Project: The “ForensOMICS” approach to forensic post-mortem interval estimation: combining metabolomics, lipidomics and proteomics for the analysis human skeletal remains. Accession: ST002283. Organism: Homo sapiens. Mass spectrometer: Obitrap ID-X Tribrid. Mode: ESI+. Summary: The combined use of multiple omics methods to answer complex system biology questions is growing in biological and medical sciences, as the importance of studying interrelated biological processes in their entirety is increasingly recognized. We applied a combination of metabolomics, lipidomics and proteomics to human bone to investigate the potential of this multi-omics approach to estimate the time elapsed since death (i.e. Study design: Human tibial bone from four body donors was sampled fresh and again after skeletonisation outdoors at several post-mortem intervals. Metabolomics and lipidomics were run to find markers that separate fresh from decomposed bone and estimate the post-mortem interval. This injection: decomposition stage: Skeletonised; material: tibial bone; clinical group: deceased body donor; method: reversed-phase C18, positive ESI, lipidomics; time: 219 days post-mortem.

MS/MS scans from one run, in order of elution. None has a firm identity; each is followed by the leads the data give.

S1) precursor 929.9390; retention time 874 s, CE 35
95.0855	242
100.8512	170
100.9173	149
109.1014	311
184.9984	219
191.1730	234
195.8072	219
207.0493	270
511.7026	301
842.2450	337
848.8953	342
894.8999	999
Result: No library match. No formula scored well. Losses from the precursor: H2O + NH3 to 894.8999. Small ions: 109.1014 C8H13+, 95.0855 C7H11+.

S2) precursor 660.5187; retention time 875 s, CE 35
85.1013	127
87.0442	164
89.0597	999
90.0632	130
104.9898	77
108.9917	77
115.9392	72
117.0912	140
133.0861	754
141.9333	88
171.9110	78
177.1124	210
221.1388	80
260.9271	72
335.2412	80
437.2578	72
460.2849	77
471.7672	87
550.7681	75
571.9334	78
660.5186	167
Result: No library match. No formula scored well. Small ions: 117.0912 C6H13O2+, 89.0597 C4H9O2+, 87.0442 C4H7O2+, 85.1013 C6H13+. The spectrum may be mixed.

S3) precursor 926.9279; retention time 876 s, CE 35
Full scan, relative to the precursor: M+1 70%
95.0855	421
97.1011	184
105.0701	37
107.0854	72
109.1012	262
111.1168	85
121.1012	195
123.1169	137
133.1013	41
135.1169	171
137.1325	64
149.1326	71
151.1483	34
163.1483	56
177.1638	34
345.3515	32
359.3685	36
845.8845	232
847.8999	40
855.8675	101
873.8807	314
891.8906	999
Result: Tentative composition C62H120NO3+. Estimated probability 0.61.
Peak formulas, by exact mass: m/z 891.8906 C62H115O2+ loss of H2O + NH3; m/z 873.8807 C62H113O+ loss of 2 H2O + NH3; m/z 855.8675 C62H111+ loss of H9NO3; m/z 845.8845 C61H113+ loss of CH7NO3; m/z 163.1483 C12H19+; m/z 149.1326 C11H17+; m/z 137.1325 C10H17+; m/z 135.1169 C10H15+; m/z 123.1169 C9H15+; m/z 121.1012 C9H13+; m/z 111.1168 C8H15+; m/z 109.1012 C8H13+; m/z 107.0854 C8H11+; m/z 97.1011 C7H13+; m/z 95.0855 C7H11+

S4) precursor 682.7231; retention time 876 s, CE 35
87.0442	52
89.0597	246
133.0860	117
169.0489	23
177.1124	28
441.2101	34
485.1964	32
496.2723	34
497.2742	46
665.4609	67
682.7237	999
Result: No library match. No formula scored well. Small ions: 89.0597 C4H9O2+, 87.0442 C4H7O2+. The spectrum may be mixed.

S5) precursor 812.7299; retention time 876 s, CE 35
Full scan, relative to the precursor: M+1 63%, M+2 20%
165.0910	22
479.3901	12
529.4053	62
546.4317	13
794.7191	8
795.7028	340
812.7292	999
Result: Tentative composition C56H94NO2+. Estimated probability 0.60.
Peak formulas, by exact mass: m/z 812.7292 C56H94NO2+ precursor; m/z 795.7028 C56H91O2+ loss of NH3; m/z 529.4053 C37H53O2+; m/z 165.0910 C10H13O2+

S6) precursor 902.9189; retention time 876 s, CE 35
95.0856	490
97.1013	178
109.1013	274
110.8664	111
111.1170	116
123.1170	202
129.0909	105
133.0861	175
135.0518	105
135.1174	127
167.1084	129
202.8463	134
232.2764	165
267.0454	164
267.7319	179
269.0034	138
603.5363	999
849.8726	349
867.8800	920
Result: Tentative composition C60H118NO3+. The selected precursor is its M+2 isotope peak. Estimated probability 0.63. The spectrum may be mixed.

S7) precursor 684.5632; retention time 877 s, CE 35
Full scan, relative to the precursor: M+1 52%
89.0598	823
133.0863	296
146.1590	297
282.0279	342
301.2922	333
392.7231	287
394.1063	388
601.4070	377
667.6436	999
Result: Tentative composition C36H78NO10+. Some main peaks are unassigned, so the spectrum may be mixed.

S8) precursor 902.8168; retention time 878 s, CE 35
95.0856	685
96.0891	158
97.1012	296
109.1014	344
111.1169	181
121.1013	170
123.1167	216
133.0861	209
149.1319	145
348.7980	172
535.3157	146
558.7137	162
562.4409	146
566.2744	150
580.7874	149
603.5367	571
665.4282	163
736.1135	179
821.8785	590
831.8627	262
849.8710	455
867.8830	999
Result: Composition C57H108NO6+; not identified further. This scan alone may not settle the call. Some main peaks are unassigned, so the spectrum may be mixed. The spectrum may be mixed.

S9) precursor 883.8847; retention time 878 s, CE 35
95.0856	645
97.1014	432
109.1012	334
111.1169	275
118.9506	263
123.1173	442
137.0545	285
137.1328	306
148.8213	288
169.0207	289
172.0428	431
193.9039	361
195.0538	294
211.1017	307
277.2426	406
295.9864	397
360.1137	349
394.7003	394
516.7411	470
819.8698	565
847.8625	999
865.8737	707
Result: Tentative composition C60H115O3+. This scan alone may not settle the call.

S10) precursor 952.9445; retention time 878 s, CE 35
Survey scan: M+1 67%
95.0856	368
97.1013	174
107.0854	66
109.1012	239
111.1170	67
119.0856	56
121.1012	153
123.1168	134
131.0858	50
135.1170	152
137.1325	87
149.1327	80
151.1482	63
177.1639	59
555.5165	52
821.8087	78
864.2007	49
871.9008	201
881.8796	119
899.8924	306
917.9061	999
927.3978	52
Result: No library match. No formula scored well. Losses from the precursor: H2O + NH3 to 917.9061. Small ions: 151.1482 C11H19+, 149.1327 C11H17+, 137.1325 C10H17+, 135.1170 C10H15+, 131.0858 C10H11+, 123.1168 C9H15+, 121.1012 C9H13+, 119.0856 C9H11+, 111.1170 C8H15+, 109.1012 C8H13+, 107.0854 C8H11+, 97.1013 C7H13+, 95.0856 C7H11+.

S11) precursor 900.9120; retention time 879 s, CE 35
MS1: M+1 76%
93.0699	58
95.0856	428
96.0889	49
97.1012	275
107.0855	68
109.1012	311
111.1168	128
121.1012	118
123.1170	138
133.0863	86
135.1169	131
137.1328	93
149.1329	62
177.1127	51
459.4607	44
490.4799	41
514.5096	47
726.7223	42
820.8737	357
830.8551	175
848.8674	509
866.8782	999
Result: Tentative composition C60H118NO3+. This scan alone may not settle the call.

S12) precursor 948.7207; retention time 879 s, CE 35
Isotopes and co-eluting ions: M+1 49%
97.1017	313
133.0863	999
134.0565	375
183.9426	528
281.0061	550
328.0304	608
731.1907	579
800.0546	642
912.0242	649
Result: Tentative composition C48H102NO16+. This scan alone may not settle the call.

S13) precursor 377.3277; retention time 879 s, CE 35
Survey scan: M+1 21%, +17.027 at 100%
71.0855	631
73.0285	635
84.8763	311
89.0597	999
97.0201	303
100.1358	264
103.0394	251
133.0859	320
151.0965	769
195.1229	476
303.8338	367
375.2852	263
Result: Tentative composition C21H45O5+. Estimated probability 0.65.
Candidates for C21H44O5 [M+H]+, with the chance of each: 2-[2-[2-(2-tridecoxyethoxy)ethoxy]ethoxy]ethanol, CCCCCCCCCCCCCOCCOCCOCCOCCO (0.29); none of these (0.71)
Peak formulas, by exact mass: m/z 195.1229 C8H19O5+; m/z 151.0965 C6H15O4+; m/z 103.0394 C4H7O3+; m/z 73.0285 C3H5O2+; m/z 71.0855 C5H11+

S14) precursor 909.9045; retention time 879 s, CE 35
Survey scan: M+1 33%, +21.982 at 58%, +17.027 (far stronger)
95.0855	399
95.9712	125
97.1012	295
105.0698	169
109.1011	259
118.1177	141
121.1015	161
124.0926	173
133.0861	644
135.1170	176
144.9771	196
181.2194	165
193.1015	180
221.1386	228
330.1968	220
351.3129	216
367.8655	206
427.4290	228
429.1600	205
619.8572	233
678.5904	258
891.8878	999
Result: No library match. No formula scored well. Small ions: 135.1170 C10H15+, 121.1015 C9H13+, 109.1011 C8H13+, 105.0698 C8H9+, 97.1012 C7H13+, 95.0855 C7H11+.

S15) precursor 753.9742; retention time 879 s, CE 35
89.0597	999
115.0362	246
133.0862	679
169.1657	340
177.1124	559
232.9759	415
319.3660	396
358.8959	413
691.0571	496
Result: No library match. No formula scored well. Small ions: 89.0597 C4H9O2+. The spectrum may be mixed.

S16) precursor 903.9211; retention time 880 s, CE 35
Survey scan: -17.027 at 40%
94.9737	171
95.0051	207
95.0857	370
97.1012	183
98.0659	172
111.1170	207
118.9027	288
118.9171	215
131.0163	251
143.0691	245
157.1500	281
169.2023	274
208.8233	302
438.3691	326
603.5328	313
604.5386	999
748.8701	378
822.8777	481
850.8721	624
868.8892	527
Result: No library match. No formula scored well. Small ions: 111.1170 C8H15+, 97.1012 C7H13+, 95.0857 C7H11+.

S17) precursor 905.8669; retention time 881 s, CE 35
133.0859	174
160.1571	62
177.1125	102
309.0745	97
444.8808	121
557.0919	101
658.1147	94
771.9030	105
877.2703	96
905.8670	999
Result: Tentative composition C60H114NaO3+. This ion alone may not settle the call. The spectrum may be mixed.

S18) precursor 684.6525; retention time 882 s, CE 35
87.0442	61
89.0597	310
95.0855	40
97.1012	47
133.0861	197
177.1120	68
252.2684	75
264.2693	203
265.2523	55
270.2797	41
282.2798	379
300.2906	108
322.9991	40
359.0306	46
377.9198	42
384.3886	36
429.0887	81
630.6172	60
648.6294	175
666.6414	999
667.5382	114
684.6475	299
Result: Likely formula C42H85NO5 ([M+H]+, ion C42H86NO5+). Class: Sphingolipids. Estimated probability 0.98.
Peak formulas, by exact mass: m/z 684.6475 C42H86NO5+ precursor; m/z 666.6414 C42H84NO4+ loss of H2O; m/z 648.6294 C42H82NO3+ loss of 2 H2O; m/z 630.6172 C42H80NO2+ loss of 3 H2O; m/z 300.2906 C18H38NO2+; m/z 282.2798 C18H36NO+; m/z 270.2797 C17H36NO+; m/z 265.2523 C18H33O+; m/z 264.2693 C18H34N+; m/z 252.2684 C17H34N+; m/z 97.1012 C7H13+; m/z 87.0442 C4H7O2+

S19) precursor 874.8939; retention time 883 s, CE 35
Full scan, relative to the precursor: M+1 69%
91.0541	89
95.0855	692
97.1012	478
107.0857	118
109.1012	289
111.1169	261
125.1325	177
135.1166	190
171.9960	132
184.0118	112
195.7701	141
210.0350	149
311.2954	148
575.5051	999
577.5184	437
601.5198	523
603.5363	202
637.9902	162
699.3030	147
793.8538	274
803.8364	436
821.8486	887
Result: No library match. No formula scored well. Small ions: 135.1166 C10H15+, 125.1325 C9H17+, 111.1169 C8H15+, 109.1012 C8H13+, 107.0857 C8H11+, 97.1012 C7H13+, 95.0855 C7H11+, 91.0541 C7H7+.

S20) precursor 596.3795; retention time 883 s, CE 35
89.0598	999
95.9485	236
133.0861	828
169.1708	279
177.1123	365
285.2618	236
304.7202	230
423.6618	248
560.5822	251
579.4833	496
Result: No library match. No formula scored well. Small ions: 89.0598 C4H9O2+.

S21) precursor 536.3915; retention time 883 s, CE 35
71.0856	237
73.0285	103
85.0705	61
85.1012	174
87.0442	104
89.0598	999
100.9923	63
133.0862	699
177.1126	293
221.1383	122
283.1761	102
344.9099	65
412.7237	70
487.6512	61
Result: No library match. Formula candidates: C26H54N3O8+ (score 0.14, explains 78%). Small ions: 89.0598 C4H9O2+, 87.0442 C4H7O2+, 85.1012 C6H13+, 73.0285 C3H5O2+, 71.0856 C5H11+.

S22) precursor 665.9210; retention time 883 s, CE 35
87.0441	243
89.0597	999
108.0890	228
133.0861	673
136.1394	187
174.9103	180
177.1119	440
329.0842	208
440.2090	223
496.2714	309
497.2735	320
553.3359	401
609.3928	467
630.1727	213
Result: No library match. No formula scored well. Small ions: 89.0597 C4H9O2+, 87.0441 C4H7O2+.
